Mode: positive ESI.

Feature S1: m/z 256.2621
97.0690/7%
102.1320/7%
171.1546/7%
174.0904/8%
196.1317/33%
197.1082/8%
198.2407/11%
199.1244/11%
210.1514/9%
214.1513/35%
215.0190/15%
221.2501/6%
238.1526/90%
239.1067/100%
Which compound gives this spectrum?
Ion formula probably C16H34NO+. Much of the strong signal is not assigned to this ion. tR 77.4 min.

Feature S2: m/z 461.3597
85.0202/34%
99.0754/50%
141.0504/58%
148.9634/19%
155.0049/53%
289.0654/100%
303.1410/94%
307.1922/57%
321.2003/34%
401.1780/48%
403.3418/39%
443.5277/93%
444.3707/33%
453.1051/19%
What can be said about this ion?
Ion formula probably C29H49O4+. A better scan would help confirm this. Much of the strong signal is not assigned to this ion. tR 77.2 min.

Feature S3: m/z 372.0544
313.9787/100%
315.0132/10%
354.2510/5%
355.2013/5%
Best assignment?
Likely inorganic or metal-containing ion. tR 77.3 min.

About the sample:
Organism: Homo sapiens
MS platform: LTQ Orbitrap Velos
Time: 12 hours
Method: lipidomics, positive mode
Treatment: MERS-CoV expressing RFP infection
Material: Calu-3 2B4 cells
Title: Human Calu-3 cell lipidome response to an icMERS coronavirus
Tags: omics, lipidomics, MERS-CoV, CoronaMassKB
